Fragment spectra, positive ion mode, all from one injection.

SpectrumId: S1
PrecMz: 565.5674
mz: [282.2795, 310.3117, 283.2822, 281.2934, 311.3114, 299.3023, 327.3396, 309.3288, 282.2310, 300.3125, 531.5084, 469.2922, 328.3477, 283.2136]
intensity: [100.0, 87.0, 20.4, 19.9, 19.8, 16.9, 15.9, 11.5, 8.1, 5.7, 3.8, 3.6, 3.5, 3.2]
[M+H]+ of C36H72N2O2; probably N-[2-(hexadecanoylamino)ethyl]octadecanamide, CCCCCCCCCCCCCCCCCC(=O)NCCNC(=O)CCCCCCCCCCCCCCC or a near isomer. Class: Fatty Acyls. (p = 0.73). tR 594 s.
Ranked candidates for C36H72N2O2 [M+H]+: 73% N-[2-(hexadecanoylamino)ethyl]octadecanamide, CCCCCCCCCCCCCCCCCC(=O)NCCNC(=O)CCCCCCCCCCCCCCC | 27% other
Assigned peaks: 282.2795 C18H36NO+ | 309.3288 C20H41N2+ | 310.3117 C20H40NO+

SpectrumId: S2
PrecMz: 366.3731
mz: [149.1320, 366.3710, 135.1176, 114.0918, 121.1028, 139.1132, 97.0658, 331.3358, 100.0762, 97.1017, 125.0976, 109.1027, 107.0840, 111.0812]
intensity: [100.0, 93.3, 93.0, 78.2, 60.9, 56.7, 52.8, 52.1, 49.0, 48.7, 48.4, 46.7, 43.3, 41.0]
A weak lead: FA 24:1 amide, C24H47NO, [M+H]+. (p = 0.52). tR 577 s.
Assigned peaks: 97.0658 C6H9O+ | 97.1017 C7H13+ | 100.0762 C5H10NO+ | 111.0812 C7H11O+ | 114.0918 C6H12NO+ | 135.1176 C10H15+ | 149.1320 C11H17+ | 331.3358 C24H43+ (loss of H2O + NH3) | 366.3710 precursor

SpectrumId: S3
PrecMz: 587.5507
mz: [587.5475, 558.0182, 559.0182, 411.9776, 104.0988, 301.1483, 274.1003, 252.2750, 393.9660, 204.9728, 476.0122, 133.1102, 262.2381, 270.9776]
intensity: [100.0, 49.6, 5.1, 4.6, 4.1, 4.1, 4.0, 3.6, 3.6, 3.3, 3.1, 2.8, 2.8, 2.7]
Composition C36H72N2NaO2+; not identified further. Another ion of the same compound would help confirm this. tR 563 s.

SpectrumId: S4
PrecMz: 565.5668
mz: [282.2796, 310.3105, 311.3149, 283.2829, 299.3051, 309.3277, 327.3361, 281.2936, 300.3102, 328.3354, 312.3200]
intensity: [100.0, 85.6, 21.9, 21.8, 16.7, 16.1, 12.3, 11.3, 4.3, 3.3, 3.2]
[M+H]+ of C36H72N2O2; probably N-[2-(hexadecanoylamino)ethyl]octadecanamide, CCCCCCCCCCCCCCCCCC(=O)NCCNC(=O)CCCCCCCCCCCCCCC or a near isomer. (p = 0.73). tR 561 s.
Ranked candidates for C36H72N2O2 [M+H]+: 73% N-[2-(hexadecanoylamino)ethyl]octadecanamide, CCCCCCCCCCCCCCCCCC(=O)NCCNC(=O)CCCCCCCCCCCCCCC | 27% other
Assigned peaks: 282.2796 C18H36NO+ | 299.3051 C18H39N2O+ | 309.3277 C20H41N2+ | 310.3105 C20H40NO+ | 327.3361 C20H43N2O+

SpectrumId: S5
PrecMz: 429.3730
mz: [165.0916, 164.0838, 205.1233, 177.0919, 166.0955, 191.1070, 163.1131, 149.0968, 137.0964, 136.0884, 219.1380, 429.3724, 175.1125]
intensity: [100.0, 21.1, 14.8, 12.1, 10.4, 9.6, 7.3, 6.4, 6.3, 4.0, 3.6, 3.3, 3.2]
Ion C29H49O2+, likely [M+H]+ of C29H48O2; structure open. (p = 0.74). tR 613 s.
Ranked candidates for C29H48O2 [M+H]+: 30% C=C(C)CCCC(C)CCCC(C)CCCC1(C)CCc2c(C)c(O)c(C)c(C)c2O1 | 3% C=C(C)C(CCC(C)CCCC(C)C)CCC1(C)CCc2c(C)c(O)c(C)c(C)c2O1 | 67% other
Assigned peaks: 137.0964 C9H13O+ | 149.0968 C10H13O+ | 164.0838 C10H12O2+• | 165.0916 C10H13O2+ | 177.0919 C11H13O2+ | 191.1070 C12H15O2+ | 205.1233 C13H17O2+ | 429.3724 precursor

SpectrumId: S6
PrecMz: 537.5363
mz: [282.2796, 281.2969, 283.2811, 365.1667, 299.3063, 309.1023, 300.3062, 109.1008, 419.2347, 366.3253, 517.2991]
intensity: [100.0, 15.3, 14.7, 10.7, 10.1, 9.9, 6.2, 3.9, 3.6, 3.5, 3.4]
Tentatively N-[2-(hexadecanoylamino)ethyl]hexadecanamide, CCCCCCCCCCCCCCCC(=O)NCCNC(=O)CCCCCCCCCCCCCCC or a related isomer (C34H68N2O2, [M+H]+). Class: Fatty Acyls. (p = 0.66). tR 592 s.
Ranked candidates for C34H68N2O2 [M+H]+: 66% N-[2-(hexadecanoylamino)ethyl]hexadecanamide, CCCCCCCCCCCCCCCC(=O)NCCNC(=O)CCCCCCCCCCCCCCC | 34% other
Assigned peaks: 281.2969 C18H37N2+ | 282.2796 C18H36NO+ | 299.3063 C18H39N2O+

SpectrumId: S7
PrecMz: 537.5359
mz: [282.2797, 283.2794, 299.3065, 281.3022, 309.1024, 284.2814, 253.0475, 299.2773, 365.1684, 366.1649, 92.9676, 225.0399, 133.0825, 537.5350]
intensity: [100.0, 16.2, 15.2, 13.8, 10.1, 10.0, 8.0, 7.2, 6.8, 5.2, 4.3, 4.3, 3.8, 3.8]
Ion C34H69N2O2+, likely [M+H]+ of C34H68N2O2; structure open. A better scan would help confirm this. (p = 0.79). tR 588 s.
Ranked candidates for C34H68N2O2 [M+H]+: 33% N-[2-(hexadecanoylamino)ethyl]hexadecanamide, CCCCCCCCCCCCCCCC(=O)NCCNC(=O)CCCCCCCCCCCCCCC | 3% 2-hexyl-N-[2-(2-hexyldecanoylamino)ethyl]decanamide, CCCCCCCCC(CCCCCC)C(=O)NCCNC(=O)C(CCCCCC)CCCCCCCC | 64% other
Assigned peaks: 282.2797 C18H36NO+ | 299.3065 C18H39N2O+ | 537.5350 precursor

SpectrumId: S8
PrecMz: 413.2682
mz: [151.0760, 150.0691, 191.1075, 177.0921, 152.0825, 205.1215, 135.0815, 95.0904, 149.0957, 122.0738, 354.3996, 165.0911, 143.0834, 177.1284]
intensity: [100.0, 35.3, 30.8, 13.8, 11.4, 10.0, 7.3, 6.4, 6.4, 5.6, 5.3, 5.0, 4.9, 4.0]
Tentative composition C26H37O4+. (p = 0.86). tR 598 s.
Assigned peaks: 135.0815 C9H11O+ | 149.0957 C10H13O+ | 151.0760 C9H11O2+ | 152.0825 C9H12O2+• | 165.0911 C10H13O2+ | 177.0921 C11H13O2+ | 191.1075 C12H15O2+ | 205.1215 C13H17O2+

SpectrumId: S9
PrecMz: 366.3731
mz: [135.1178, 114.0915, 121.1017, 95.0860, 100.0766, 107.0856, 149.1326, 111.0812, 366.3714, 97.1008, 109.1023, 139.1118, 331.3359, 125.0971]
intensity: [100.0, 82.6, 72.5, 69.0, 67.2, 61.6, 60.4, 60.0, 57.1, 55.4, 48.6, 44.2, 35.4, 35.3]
A weak lead: FA 24:1 amide, C24H47NO, [M+H]+. (p = 0.53). tR 580 s.
Assigned peaks: 95.0860 C7H11+ | 97.1008 C7H13+ | 100.0766 C5H10NO+ | 107.0856 C8H11+ | 109.1023 C8H13+ | 111.0812 C7H11O+ | 114.0915 C6H12NO+ | 121.1017 C9H13+ | 125.0971 C8H13O+ | 135.1178 C10H15+ | 139.1118 C9H15O+ | 149.1326 C11H17+ | 331.3359 C24H43+ (loss of H2O + NH3) | 366.3714 precursor

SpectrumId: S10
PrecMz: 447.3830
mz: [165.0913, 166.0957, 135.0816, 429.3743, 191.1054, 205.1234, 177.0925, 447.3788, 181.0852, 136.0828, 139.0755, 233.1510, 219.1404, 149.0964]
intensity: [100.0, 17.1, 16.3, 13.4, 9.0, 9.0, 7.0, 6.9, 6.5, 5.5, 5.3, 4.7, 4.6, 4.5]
Tentatively Cc1c(C)c2c(c(C)c1O)CCC(C)(CCCC(C)CC(O)CC(C)CCCC(C)C)O2 or a related isomer (C29H50O3, [M+H]+). (p = 0.51). tR 594 s.
Ranked candidates for C29H50O3 [M+H]+: 30% 13-hydroxy-alpha-tocopherol, Cc1c(C)c2c(c(C)c1O)CCC(C)(CCCC(C)CCCC(C)CCCC(C)CO)O2 | 11% Cc1c(C)c2c(c(C)c1O)CCC(C)(CCCC(C)CC(O)CC(C)CCCC(C)C)O2 | 6% Cc1c(C)c2c(c(C)c1O)CCC(C)(CCCC(C)CCCC(C)CCCC(C)(C)O)O2 | 3% Tocopherylquinone, CC1=C(C)C(=O)C(CCC(C)(O)CCCC(C)CCCC(C)CCCC(C)C)=C(C)C1=O | 50% other
Assigned peaks: 135.0816 C9H11O+ | 139.0755 C8H11O2+ | 149.0964 C10H13O+ | 165.0913 C10H13O2+ | 181.0852 C10H13O3+ | 205.1234 C13H17O2+ | 429.3743 C29H49O2+ (loss of H2O) | 447.3788 precursor

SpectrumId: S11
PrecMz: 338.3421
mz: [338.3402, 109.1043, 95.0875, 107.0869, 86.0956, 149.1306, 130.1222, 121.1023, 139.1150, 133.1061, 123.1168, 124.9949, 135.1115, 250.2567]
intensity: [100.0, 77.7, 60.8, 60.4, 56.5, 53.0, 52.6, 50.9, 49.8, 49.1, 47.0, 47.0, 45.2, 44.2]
Tentative composition C22H44NO+. A better scan would help confirm this. tR 585 s.

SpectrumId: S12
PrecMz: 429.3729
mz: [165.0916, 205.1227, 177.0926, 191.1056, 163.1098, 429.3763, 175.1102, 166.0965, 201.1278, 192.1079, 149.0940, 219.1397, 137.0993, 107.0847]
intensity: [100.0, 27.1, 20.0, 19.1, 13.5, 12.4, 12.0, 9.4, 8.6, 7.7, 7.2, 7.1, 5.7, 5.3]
Composition C29H49O2+; not identified further. A better scan would help confirm this. (p = 0.96). tR 584 s.
Assigned peaks: 107.0847 C8H11+ | 165.0916 C10H13O2+ | 201.1278 C14H17O+ | 205.1227 C13H17O2+ | 429.3763 precursor

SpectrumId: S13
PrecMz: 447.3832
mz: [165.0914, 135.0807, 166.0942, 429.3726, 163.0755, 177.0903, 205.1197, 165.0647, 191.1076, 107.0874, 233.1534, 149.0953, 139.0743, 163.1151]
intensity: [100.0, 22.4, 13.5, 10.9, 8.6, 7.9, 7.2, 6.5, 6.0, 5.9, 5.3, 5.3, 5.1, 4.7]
Ion C29H51O3+, likely [M+H]+ of C29H50O3; structure open. Class: Prenol lipids. (p = 0.84). tR 595 s.
Ranked candidates for C29H50O3 [M+H]+: 50% Tocopherylquinone, CC1=C(C)C(=O)C(CCC(C)(O)CCCC(C)CCCC(C)CCCC(C)C)=C(C)C1=O | 6% CC1=C(C)C(=O)C2(CCC(C)CCCC(C)CCCC(C)CCCC(C)C)OC2(C)C1=O | 6% CC1=C(C)C2=C(CCC(C)(CCCC(C)CCCC(C)CCCC(C)C)O2)C(C)(O)C1=O | 5% Cc1c(O)c(C)c2c(c1CO)OC(C)(CCCC(C)CCCC(C)CCCC(C)C)CC2 | 4% CC1=C(C)C(C)(O)C(=O)C2=C1OC(C)(CCCC(C)CCCC(C)CCCC(C)C)CC2 | 29% other
Assigned peaks: 135.0807 C9H11O+ | 149.0953 C10H13O+ | 163.0755 C10H11O2+ | 165.0914 C10H13O2+ | 177.0903 C11H13O2+ | 191.1076 C12H15O2+ | 233.1534 C15H21O2+ | 429.3726 C29H49O2+ (loss of H2O)

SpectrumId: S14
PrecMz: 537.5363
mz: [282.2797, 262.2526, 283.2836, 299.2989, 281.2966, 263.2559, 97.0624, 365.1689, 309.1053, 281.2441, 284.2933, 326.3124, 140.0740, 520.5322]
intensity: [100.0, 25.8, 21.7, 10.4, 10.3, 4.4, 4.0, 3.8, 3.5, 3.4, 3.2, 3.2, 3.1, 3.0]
Ion C34H69N2O2+, likely [M+H]+ of C34H68N2O2; structure open. A better scan would help confirm this. (p = 0.93). tR 605 s.
Ranked candidates for C34H68N2O2 [M+H]+: 45% N-[2-(hexadecanoylamino)ethyl]hexadecanamide, CCCCCCCCCCCCCCCC(=O)NCCNC(=O)CCCCCCCCCCCCCCC | 55% other
Assigned peaks: 262.2526 C18H32N+ | 281.2966 C18H37N2+ | 282.2797 C18H36NO+

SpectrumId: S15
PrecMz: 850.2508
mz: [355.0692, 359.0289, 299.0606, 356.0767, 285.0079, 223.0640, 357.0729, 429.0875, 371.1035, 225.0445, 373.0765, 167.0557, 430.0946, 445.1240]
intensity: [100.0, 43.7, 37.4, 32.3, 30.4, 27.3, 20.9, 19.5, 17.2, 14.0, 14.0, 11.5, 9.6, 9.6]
Reads as siloxane background ion. (p = 0.95). tR 605 s.

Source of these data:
Species: Homo sapiens
MS platform: maXis
Sample: material: plasma
Study: S aureus infection biomarkers
